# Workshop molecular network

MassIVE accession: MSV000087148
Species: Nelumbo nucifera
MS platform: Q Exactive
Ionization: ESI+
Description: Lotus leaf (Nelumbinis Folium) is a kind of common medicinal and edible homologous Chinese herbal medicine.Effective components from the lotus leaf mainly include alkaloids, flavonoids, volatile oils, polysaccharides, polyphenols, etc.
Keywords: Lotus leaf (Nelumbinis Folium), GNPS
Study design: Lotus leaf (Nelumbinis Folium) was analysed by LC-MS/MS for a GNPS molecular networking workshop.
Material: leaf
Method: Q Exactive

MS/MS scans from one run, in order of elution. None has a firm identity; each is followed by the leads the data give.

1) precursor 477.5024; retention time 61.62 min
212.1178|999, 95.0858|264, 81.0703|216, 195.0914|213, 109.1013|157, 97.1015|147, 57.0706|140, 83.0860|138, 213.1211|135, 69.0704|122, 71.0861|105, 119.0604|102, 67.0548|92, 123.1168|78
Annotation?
Low-mass fragments fit 123.1168 C9H15+, 119.0604 C7H7N2+, 109.1013 C8H13+, 97.1015 C7H13+, 95.0858 C7H11+, 83.0860 C6H11+, 81.0703 C6H9+, 71.0861 C5H11+.

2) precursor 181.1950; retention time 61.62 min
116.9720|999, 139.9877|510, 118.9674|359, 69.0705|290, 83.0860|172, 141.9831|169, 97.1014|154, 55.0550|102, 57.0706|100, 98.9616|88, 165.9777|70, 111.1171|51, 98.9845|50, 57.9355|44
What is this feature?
Tentative composition C13H25+. Much of the strong signal is not assigned to this ion.

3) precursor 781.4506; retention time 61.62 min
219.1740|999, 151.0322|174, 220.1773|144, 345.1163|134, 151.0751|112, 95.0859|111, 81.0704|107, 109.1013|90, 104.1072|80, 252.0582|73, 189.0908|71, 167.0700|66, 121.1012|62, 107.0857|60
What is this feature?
Low-mass fragments fit 121.1012 C9H13+, 109.1013 C8H13+, 107.0857 C8H11+, 104.1072 C5H14NO+, 95.0859 C7H11+, 81.0704 C6H9+.

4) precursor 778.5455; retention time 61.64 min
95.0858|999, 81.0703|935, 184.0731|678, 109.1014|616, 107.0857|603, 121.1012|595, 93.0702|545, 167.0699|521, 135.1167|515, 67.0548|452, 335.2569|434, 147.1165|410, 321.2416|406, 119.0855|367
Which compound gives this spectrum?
Low-mass fragments fit 147.1165 C11H15+, 135.1167 C10H15+, 121.1012 C9H13+, 119.0855 C9H11+, 109.1014 C8H13+, 107.0857 C8H11+, 95.0858 C7H11+, 93.0702 C7H9+, 81.0703 C6H9+.

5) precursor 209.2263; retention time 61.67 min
69.0705|999 <C5H9+ (C10H20 lost)>, 97.1015|811 <C7H13+ (C8H16 lost)>, 83.0860|733 <C6H11+ (C9H18 lost)>, 117.9595|696, 57.0706|522 <C4H9+ (C11H20 lost)>, 55.0550|396 <C4H7+ (C11H22 lost)>, 170.0961|368, 71.0861|315 <C5H11+ (C10H18 lost)>, 111.1170|303 <C8H15+ (C7H14 lost)>, 116.9617|220, 85.1016|136 <C6H13+ (C9H16 lost)>, 81.0702|122 <C6H9+ (C9H20 lost)>, 95.0858|115 <C7H11+ (C8H18 lost)>, 167.9949|112
Which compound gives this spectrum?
Tentative composition C15H29+. Estimated probability 0.71.

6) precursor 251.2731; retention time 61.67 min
212.1178|999, 97.1015|601 <C7H13+ (C11H22 lost)>, 69.0705|574 <C5H9+ (C13H26 lost)>, 57.0706|553 <C4H9+ (C14H26 lost)>, 83.0860|488 <C6H11+ (C12H24 lost)>, 197.1170|414, 98.9845|407, 111.1170|255 <C8H15+ (C10H20 lost)>, 55.0549|245 <C4H7+ (C14H28 lost)>, 71.0861|229 <C5H11+ (C13H24 lost)>, 141.0543|217, 85.1016|154 <C6H13+ (C12H22 lost)>, 194.1175|123, 94.0654|117
What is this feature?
Composition C18H35+; not identified further. Estimated probability 0.98.

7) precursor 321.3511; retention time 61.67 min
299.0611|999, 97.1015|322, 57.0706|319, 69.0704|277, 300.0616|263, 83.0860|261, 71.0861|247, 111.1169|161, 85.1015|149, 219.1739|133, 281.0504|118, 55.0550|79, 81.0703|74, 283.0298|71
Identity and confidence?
Low-mass fragments fit 111.1169 C8H15+, 97.1015 C7H13+, 85.1015 C6H13+, 83.0860 C6H11+, 81.0703 C6H9+, 71.0861 C5H11+.

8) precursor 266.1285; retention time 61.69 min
195.0914|999 <C13H11N2+ (C3H5NO lost)>, 266.1285|603 <C16H16N3O+ (precursor)>, 219.1739|379, 119.0604|174 <C7H7N2+ (C9H9NO lost)>, 97.1014|152, 57.0706|146 <C4H9+>, 69.0704|142 <C5H9+ (C11H7N3O lost)>, 220.1773|130, 83.0860|122 <C6H11+ (C10H5N3O lost)>, 106.0653|113 <C7H8N+ (C9H8N2O lost)>, 71.0861|102, 196.0949|78, 85.1016|64, 111.1170|61
Best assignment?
Tentative composition C16H16N3O+. Estimated probability 0.59.
Chance of each structure for C16H15N3O [M+H]+: 2-anilino-1-phenyl-4,5-dihydropyrimidin-6-one, O=C1CCN=C(Nc2ccccc2)N1c1ccccc1 0.37; something else 0.63

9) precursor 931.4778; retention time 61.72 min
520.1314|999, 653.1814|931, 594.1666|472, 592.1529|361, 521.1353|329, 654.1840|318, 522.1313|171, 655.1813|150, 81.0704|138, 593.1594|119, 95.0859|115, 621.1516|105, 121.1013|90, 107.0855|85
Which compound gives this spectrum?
Low-mass fragments fit 121.1013 C9H13+, 107.0855 C8H11+, 95.0859 C7H11+, 81.0704 C6H9+.

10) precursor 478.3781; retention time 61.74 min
212.1177|999 <C13H14N3+>, 95.0858|283 <C7H11+>, 81.0703|256 <C6H9+>, 195.0914|215 <C13H11N2+>, 109.1013|165 <C8H13+>, 57.0706|154 <C4H9+>, 97.1015|154 <C7H13+>, 213.1210|154, 83.0859|146 <C6H11+>, 71.0861|123 <C5H11+>, 69.0704|119 <C5H9+>, 67.0548|107 <C5H7+>, 119.0604|107 <C7H7N2+>, 478.3782|85 <C31H48N3O+ (precursor)>
What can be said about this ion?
Ion C31H48N3O+, likely [M+H]+ of C31H47N3O; structure open. Class: Benzene and substituted derivatives. Estimated probability 0.89.
Chance of each structure for C31H47N3O [M+H]+: CCCCCCCCCCCCCCCCCC(=O)NC(=Nc1ccccc1)Nc1ccccc1 (in silico) 0.20; something else 0.80

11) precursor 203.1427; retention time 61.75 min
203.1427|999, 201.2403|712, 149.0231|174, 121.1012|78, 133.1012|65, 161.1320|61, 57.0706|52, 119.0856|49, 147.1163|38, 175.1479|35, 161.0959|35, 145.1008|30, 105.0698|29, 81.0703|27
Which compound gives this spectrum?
Tentative composition C14H19O+.

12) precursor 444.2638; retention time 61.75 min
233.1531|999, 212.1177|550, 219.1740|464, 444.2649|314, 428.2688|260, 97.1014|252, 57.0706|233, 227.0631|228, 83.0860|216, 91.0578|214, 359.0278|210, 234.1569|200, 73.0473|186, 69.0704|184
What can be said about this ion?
Low-mass fragments fit 97.1014 C7H13+, 83.0860 C6H11+.

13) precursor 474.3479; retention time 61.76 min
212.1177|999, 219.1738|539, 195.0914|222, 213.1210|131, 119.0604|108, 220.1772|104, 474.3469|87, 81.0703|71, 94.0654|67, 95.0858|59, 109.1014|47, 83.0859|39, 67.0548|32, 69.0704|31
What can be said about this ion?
Low-mass fragments fit 119.0604 C7H7N2+, 95.0858 C7H11+, 94.0654 C6H8N+, 81.0703 C6H9+.

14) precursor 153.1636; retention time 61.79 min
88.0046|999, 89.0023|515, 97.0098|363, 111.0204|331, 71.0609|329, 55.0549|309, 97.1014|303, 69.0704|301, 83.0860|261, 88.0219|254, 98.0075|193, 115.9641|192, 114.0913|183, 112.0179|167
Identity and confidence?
Tentative composition C11H21+. Much of the strong signal is not assigned to this ion.

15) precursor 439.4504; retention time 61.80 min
95.0858|999 <C7H11+>, 81.0703|924 <C6H9+>, 109.1013|570 <C8H13+>, 97.1014|513 <C7H13+>, 83.0859|450 <C6H11+>, 69.0704|436 <C5H9+>, 89.0600|406, 67.0548|374 <C5H7+>, 123.1167|317 <C9H15+>, 57.0705|312 <C4H9+>, 111.1169|270 <C8H15+>, 133.0857|251, 71.0861|231 <C5H11+>, 137.1323|193 <C10H17+>
Identity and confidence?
Ion C29H59O2+, likely [M+H]+ of C29H58O2; structure open. Estimated probability 0.79.
